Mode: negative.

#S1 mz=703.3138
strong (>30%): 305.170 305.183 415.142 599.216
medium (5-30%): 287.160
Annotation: Tentative composition C33H52O14P-. Another ion of the same compound would help confirm this. Eluted at 226 s. Energy setting: 30.

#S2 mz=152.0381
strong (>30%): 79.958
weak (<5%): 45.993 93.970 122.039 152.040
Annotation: Tentative composition C4H10NO3S-. Eluted at 219 s. Energy setting: 30.

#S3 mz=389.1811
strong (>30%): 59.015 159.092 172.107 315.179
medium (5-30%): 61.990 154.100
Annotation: Tentative composition C19H25N4O5-. Eluted at 219 s. Energy setting: 30.

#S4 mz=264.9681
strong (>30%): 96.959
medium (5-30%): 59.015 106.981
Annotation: Likely inorganic or metal-containing ion. The spectrum may be mixed. Eluted at 228 s. Energy setting: 30.

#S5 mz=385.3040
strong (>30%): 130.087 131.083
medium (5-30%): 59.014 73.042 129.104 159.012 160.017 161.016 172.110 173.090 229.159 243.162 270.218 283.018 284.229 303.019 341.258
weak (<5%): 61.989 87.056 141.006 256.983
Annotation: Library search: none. Ranked ion formulas (unconfirmed): C21H41N2O4- (score 0.36, explains 67%). Small ions: 73.042 C2H5N2O-, 59.014 C2H3O2-. The spectrum may be mixed. Eluted at 225 s. Energy setting: 30.

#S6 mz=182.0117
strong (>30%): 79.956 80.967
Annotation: Likely formula C4H9NO5S ([M-H]-, ion C4H8NO5S-). Eluted at 222 s. Energy setting: 30.
Chance of each structure for C4H9NO5S [M-H]-: Homocysteic acid, NC(CCS(=O)(=O)O)C(=O)O, p=15%; other, p=85%

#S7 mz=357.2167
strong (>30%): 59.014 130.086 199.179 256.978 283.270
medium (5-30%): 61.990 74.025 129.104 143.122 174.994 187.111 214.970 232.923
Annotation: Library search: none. No confident formula. Small ions: 74.025 C2H4NO2-, 59.014 C2H3O2-. Eluted at 221 s. Energy setting: 30.

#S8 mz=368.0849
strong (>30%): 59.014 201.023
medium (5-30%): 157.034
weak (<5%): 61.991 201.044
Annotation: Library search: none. Ranked ion formulas (unconfirmed): C11H19N3O9P- (score 0.23, explains 100%). Small ions: 59.014 C2H3O2-. Eluted at 228 s. Energy setting: 30.

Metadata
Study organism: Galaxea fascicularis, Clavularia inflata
Instrument: ABI Sciex 6600 TripleTOF
Preparation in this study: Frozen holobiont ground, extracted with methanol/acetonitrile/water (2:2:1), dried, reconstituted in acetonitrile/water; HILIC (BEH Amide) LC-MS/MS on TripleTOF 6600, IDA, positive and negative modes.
Study design: Two symbiotic corals, the stony coral Galaxea fascicularis and the soft coral Clavularia inflata, were exposed to acute heat stress (33 °C for 72 h) or kept at 27 °C. Whole holobiont metabolomes were compared to identify lineage-specific thermal responses.
Sample: treatment: heat stress (33 °C); method: HILIC, negative mode; material: whole coral holobiont; time: 72 h
Dataset: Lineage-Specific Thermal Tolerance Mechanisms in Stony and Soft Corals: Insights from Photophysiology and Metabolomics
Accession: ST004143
